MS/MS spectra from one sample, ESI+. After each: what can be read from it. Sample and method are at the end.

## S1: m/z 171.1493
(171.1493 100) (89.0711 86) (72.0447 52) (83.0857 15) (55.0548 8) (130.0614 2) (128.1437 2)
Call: C9H19N2O+; most likely C9H18N2O as [M+H]+. No structure assigned. Retention 7.1 min.
Assigned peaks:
55.0548 C4H7+ (loss of C5H12N2O)
72.0447 C3H6NO+ (loss of C6H13N)
83.0857 C6H11+ (loss of C3H8N2O)
89.0711 C3H9N2O+ (loss of C6H10)
171.1493 precursor
Possible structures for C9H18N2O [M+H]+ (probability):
28% 3-Cyclohexyl-1,1-dimethylurea, CN(C)C(=O)NC1CCCCC1
72% none of these

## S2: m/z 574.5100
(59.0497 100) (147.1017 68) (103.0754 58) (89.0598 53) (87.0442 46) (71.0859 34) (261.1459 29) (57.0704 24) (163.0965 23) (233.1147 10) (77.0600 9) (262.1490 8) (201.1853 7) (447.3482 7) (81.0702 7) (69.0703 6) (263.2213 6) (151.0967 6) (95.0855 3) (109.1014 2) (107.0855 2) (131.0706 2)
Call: Fragments with one fitting formula: 147.1017 C7H15O3+, 89.0598 C4H9O2+, 87.0442 C4H7O2+, 81.0702 C6H9+, 77.0600 C3H9O2+, 71.0859 C5H11+, 69.0703 C5H9+, 59.0497 C3H7O+, 57.0704 C4H9+. Often a marker: 89.0598 (polyethylene glycol unit); isomers are possible. Formula: undetermined. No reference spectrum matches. Retention 7.1 min.

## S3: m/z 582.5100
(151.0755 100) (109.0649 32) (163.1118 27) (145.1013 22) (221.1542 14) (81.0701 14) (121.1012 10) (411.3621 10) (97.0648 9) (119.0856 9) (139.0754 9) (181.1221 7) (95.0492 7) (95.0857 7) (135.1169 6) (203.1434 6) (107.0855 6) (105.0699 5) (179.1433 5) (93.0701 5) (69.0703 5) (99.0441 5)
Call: Best ion formula, uncertain: C35H68NO5+. This ion alone may not settle the call. Retention 7.1 min.
Assigned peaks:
69.0703 C5H9+
81.0701 C6H9+
93.0701 C7H9+
95.0492 C6H7O+
95.0857 C7H11+
97.0648 C6H9O+
99.0441 C5H7O2+
105.0699 C8H9+
107.0855 C8H11+
109.0649 C7H9O+
119.0856 C9H11+
139.0754 C8H11O2+
145.1013 C11H13+
151.0755 C9H11O2+
163.1118 C11H15O+
179.1433 C12H19O+
181.1221 C11H17O2+
203.1434 C14H19O+
221.1542 C14H21O2+

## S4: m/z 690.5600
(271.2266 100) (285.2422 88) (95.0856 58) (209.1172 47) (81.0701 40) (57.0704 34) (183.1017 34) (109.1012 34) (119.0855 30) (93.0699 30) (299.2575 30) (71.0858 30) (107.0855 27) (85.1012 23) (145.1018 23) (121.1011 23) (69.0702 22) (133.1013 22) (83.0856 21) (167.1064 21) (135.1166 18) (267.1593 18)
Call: Fragments with one fitting formula: 145.1018 C11H13+, 119.0855 C9H11+, 109.1012 C8H13+, 107.0855 C8H11+, 95.0856 C7H11+, 93.0699 C7H9+, 85.1012 C6H13+, 83.0856 C6H11+, 81.0701 C6H9+, 71.0858 C5H11+, 69.0702 C5H9+, 57.0704 C4H9+. Formula: undetermined. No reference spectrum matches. Retention 7.1 min.

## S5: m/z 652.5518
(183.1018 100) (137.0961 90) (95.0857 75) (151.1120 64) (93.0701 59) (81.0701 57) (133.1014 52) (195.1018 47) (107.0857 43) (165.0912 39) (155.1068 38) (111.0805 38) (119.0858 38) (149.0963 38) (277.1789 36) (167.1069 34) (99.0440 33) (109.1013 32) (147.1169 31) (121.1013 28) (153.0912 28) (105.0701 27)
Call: Best ion formula, uncertain: C37H75NNaO6+. This ion alone may not settle the call. Retention 7.1 min.
Assigned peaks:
81.0701 C6H9+
93.0701 C7H9+
95.0857 C7H11+
99.0440 C5H7O2+
105.0701 C8H9+
107.0857 C8H11+
109.1013 C8H13+
111.0805 C7H11O+
119.0858 C9H11+
137.0961 C9H13O+
149.0963 C10H13O+
151.1120 C10H15O+
153.0912 C9H13O2+
155.1068 C9H15O2+
165.0912 C10H13O2+
167.1069 C10H15O2+
183.1018 C10H15O3+
195.1018 C11H15O3+

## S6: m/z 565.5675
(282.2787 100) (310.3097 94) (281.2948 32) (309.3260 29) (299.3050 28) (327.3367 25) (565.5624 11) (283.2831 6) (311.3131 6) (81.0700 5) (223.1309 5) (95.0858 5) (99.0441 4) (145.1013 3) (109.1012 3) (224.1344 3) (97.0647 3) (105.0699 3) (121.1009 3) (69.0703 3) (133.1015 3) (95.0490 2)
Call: [M+H]+ of C36H72N2O2; probably N-[2-(hexadecanoylamino)ethyl]octadecanamide, CCCCCCCCCCCCCCCCCC(=O)NCCNC(=O)CCCCCCCCCCCCCCC or a near isomer. Retention 7.1 min.
Assigned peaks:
81.0700 C6H9+
95.0858 C7H11+
281.2948 C18H37N2+
282.2787 C18H36NO+
299.3050 C18H39N2O+
309.3260 C20H41N2+
310.3097 C20H40NO+
327.3367 C20H43N2O+
565.5624 precursor
Possible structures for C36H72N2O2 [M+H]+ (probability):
73% N-[2-(hexadecanoylamino)ethyl]octadecanamide, CCCCCCCCCCCCCCCCCC(=O)NCCNC(=O)CCCCCCCCCCCCCCC
27% none of these

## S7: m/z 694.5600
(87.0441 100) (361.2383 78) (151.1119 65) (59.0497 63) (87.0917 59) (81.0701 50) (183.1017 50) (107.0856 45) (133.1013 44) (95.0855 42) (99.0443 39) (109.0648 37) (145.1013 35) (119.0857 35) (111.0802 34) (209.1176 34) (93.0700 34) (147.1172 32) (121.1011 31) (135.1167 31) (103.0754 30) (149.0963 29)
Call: Tentative formulas, best first: C41H76NO7+ 0.76. The first would be C41H75NO7 as [M+H]+. If C41H76NO7+: main product ions: 361.2383 C22H33O4+, 209.1176 C12H17O3+, 183.1017 C10H15O3+, 151.1119 C10H15O+, 149.0963 C10H13O+, 145.1013 C11H13+, 119.0857 C9H11+, 111.0802 C7H11O+, 109.0648 C7H9O+, 107.0856 C8H11+, 103.0754 C5H11O2+, 99.0443 C5H7O2+, 95.0855 C7H11+, 93.0700 C7H9+, 87.0441 C4H7O2+, 81.0701 C6H9+, 59.0497 C3H7O+. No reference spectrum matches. Retention 7.1 min.

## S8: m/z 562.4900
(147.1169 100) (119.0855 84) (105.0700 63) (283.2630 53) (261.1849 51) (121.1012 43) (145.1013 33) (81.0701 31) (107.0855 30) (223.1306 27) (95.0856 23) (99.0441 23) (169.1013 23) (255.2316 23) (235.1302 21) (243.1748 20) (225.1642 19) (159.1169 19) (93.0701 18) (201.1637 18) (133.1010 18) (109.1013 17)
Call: Fragments with one fitting formula: 169.1013 C13H13+, 159.1169 C12H15+, 145.1013 C11H13+, 119.0855 C9H11+, 109.1013 C8H13+, 107.0855 C8H11+, 105.0700 C8H9+, 95.0856 C7H11+, 93.0701 C7H9+, 81.0701 C6H9+. Formula: undetermined. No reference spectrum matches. Retention 7.1 min.

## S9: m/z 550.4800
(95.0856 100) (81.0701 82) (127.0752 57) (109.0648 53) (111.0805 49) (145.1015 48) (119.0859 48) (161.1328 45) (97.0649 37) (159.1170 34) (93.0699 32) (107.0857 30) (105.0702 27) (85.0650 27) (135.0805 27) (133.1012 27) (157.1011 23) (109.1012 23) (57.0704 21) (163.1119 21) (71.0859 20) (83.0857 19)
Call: Fragments with one fitting formula: 161.1328 C12H17+, 159.1170 C12H15+, 157.1011 C12H13+, 145.1015 C11H13+, 119.0859 C9H11+, 109.1012 C8H13+, 107.0857 C8H11+, 105.0702 C8H9+, 97.0649 C6H9O+, 95.0856 C7H11+, 93.0699 C7H9+, 85.0650 C5H9O+, 83.0857 C6H11+, 81.0701 C6H9+, 71.0859 C5H11+, 57.0704 C4H9+. Tentative formulas, best first: C34H64NO4+ 0.49. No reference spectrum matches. Retention 7.1 min.

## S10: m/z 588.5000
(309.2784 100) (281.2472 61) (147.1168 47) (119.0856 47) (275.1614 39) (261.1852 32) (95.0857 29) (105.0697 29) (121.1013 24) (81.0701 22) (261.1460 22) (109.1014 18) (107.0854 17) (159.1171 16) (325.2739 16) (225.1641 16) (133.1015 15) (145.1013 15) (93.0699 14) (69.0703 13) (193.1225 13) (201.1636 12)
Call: Tentative formulas, best first: C37H66NO4+ 0.59. The first would be C37H62O4 as [M+NH4]+. If C37H66NO4+: assigned ions: 325.2739 C20H37O3+, 309.2784 C20H37O2+, 281.2472 C18H33O2+, 261.1852 C17H25O2+, 225.1641 C17H21+, 201.1636 C15H21+, 193.1225 C12H17O2+, 159.1171 C12H15+, 145.1013 C11H13+, 119.0856 C9H11+, 109.1014 C8H13+, 107.0854 C8H11+, 105.0697 C8H9+, 95.0857 C7H11+, 93.0699 C7H9+, 81.0701 C6H9+, 69.0703 C5H9+. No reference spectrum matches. Retention 7.1 min.

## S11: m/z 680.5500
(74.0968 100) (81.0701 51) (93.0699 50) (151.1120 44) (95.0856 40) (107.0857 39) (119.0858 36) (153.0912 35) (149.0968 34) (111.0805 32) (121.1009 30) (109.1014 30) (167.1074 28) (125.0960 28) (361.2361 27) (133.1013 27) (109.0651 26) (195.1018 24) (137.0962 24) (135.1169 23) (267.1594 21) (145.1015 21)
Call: Fragments with one fitting formula: 167.1074 C10H15O2+, 151.1120 C10H15O+, 149.0968 C10H13O+, 145.1015 C11H13+, 137.0962 C9H13O+, 119.0858 C9H11+, 109.1014 C8H13+, 109.0651 C7H9O+, 107.0857 C8H11+, 95.0856 C7H11+, 93.0699 C7H9+, 81.0701 C6H9+, 74.0968 C4H12N+. Tentative formulas, best first: C37H78NO7S+ 0.08. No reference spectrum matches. Retention 7.1 min.

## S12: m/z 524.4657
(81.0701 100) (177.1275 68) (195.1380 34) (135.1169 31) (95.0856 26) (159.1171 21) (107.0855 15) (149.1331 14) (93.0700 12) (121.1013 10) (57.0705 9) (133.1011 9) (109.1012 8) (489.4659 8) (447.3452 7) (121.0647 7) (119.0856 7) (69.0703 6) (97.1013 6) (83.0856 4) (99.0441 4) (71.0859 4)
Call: Tentative formulas, best first: C32H62NO4+ 0.67. If C32H62NO4+: fragment formulas: 195.1380 C12H19O2+, 177.1275 C12H17O+, 159.1171 C12H15+, 149.1331 C11H17+, 121.0647 C8H9O+, 119.0856 C9H11+, 109.1012 C8H13+, 107.0855 C8H11+, 97.1013 C7H13+, 95.0856 C7H11+, 93.0700 C7H9+, 81.0701 C6H9+, 69.0703 C5H9+, 57.0705 C4H9+. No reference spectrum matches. Retention 7.1 min.

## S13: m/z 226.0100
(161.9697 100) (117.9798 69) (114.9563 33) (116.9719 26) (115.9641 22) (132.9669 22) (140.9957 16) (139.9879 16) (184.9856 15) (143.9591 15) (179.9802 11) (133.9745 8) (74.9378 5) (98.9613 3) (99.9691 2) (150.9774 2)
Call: Likely inorganic or metal-containing ion. Retention 7.1 min.

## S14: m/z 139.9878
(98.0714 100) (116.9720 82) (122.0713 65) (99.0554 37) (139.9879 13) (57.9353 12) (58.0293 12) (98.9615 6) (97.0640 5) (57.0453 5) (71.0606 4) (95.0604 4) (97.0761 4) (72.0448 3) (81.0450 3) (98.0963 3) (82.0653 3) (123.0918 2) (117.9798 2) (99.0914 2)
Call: Likely inorganic or metal-containing ion. A better scan would help confirm this. Retention 7.1 min.

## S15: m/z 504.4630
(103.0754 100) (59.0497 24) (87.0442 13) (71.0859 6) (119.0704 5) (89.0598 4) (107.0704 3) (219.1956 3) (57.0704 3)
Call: Tentative formulas, best first: C29H62NO5+ 0.87. If C29H62NO5+: peaks explained: 119.0704 C5H11O3+, 103.0754 C5H11O2+, 87.0442 C4H7O2+, 71.0859 C5H11+, 59.0497 C3H7O+. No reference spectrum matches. Retention 7.2 min.

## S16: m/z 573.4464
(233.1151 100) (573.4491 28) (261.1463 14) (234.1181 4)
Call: Best ion formula, uncertain: C34H62NaO5+. This ion alone may not settle the call. Retention 7.2 min.
Assigned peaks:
233.1151 C12H18NaO3+
261.1463 C14H22NaO3+
573.4491 precursor

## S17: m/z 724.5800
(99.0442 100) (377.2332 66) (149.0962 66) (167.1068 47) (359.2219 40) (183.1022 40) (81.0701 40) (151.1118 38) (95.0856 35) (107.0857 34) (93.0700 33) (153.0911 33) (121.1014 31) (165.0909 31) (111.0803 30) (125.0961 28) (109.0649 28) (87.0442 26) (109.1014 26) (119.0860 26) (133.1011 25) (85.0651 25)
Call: Fragments with one fitting formula: 149.0962 C10H13O+, 119.0860 C9H11+, 109.1014 C8H13+, 109.0649 C7H9O+, 107.0857 C8H11+, 99.0442 C5H7O2+, 95.0856 C7H11+, 93.0700 C7H9+, 87.0442 C4H7O2+, 85.0651 C5H9O+, 81.0701 C6H9+. Formula: undetermined. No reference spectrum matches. Retention 7.2 min.

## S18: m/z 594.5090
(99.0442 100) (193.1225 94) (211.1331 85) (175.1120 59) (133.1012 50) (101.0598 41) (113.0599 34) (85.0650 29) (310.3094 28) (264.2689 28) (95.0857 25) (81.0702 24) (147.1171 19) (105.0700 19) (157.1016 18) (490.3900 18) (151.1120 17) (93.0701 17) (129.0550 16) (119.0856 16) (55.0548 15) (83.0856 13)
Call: Best ion formula, uncertain: C36H68NO5+. A better scan would help confirm this. Retention 7.2 min.
Assigned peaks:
55.0548 C4H7+
81.0702 C6H9+
83.0856 C6H11+
85.0650 C5H9O+
93.0701 C7H9+
95.0857 C7H11+
99.0442 C5H7O2+
101.0598 C5H9O2+
105.0700 C8H9+
113.0599 C6H9O2+
119.0856 C9H11+
129.0550 C6H9O3+
151.1120 C10H15O+
157.1016 C12H13+
175.1120 C12H15O+
193.1225 C12H17O2+
211.1331 C12H19O3+
264.2689 C18H34N+
310.3094 C20H40NO+

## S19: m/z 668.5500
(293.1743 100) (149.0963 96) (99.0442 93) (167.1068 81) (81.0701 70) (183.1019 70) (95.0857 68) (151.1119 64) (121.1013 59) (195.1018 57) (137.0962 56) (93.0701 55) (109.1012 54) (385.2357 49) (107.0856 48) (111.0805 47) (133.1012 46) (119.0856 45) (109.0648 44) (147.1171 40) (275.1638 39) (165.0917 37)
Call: Fragments with one fitting formula: 165.0917 C10H13O2+, 151.1119 C10H15O+, 149.0963 C10H13O+, 137.0962 C9H13O+, 119.0856 C9H11+, 109.1012 C8H13+, 107.0856 C8H11+, 99.0442 C5H7O2+, 95.0857 C7H11+, 93.0701 C7H9+, 81.0701 C6H9+. Formula: undetermined. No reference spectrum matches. Retention 7.2 min.

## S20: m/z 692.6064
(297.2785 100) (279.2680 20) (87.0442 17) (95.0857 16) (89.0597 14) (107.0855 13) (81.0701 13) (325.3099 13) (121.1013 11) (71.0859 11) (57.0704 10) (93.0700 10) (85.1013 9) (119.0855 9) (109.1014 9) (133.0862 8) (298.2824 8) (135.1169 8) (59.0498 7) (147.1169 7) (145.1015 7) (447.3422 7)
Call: Fragments with one fitting formula: 145.1015 C11H13+, 119.0855 C9H11+, 109.1014 C8H13+, 107.0855 C8H11+, 95.0857 C7H11+, 93.0700 C7H9+, 89.0597 C4H9O2+, 87.0442 C4H7O2+, 85.1013 C6H13+, 81.0701 C6H9+, 71.0859 C5H11+, 59.0498 C3H7O+, 57.0704 C4H9+. Tentative formulas, best first: C39H82NO8+ 0.29. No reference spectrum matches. Retention 7.2 min.

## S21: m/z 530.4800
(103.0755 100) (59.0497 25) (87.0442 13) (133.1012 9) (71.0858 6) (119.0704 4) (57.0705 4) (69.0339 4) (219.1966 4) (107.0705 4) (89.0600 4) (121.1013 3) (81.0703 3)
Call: Tentative formulas, best first: C31H64NO5+ 0.55. The first would be C31H60O5 as [M+NH4]+. If C31H64NO5+: assigned ions: 119.0704 C5H11O3+, 103.0755 C5H11O2+, 87.0442 C4H7O2+, 71.0858 C5H11+, 69.0339 C4H5O+, 59.0497 C3H7O+, 57.0705 C4H9+. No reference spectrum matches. Retention 7.2 min.

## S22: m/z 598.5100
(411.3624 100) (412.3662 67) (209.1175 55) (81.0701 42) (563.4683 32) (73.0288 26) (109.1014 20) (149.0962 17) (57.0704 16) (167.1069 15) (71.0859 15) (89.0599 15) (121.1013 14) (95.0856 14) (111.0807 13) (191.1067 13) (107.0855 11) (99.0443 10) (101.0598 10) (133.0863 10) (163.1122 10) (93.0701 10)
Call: Fragments with one fitting formula: 163.1122 C11H15O+, 149.0962 C10H13O+, 111.0807 C7H11O+, 109.1014 C8H13+, 107.0855 C8H11+, 101.0598 C5H9O2+, 99.0443 C5H7O2+, 95.0856 C7H11+, 93.0701 C7H9+, 89.0599 C4H9O2+, 81.0701 C6H9+, 73.0288 C3H5O2+, 71.0859 C5H11+, 57.0704 C4H9+. Formula: undetermined. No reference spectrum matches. Retention 7.2 min.

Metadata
Species: Homo sapiens
Instrument: Q Exactive
Method: C18 positive ESI, Q Exactive
Extract: ethanol-water (9:1)
Material: oral cavity
Clinical group: healthy
Project: Amerindians UrbanizationGradient
Tags: feces, urine, skin, urban
MassIVE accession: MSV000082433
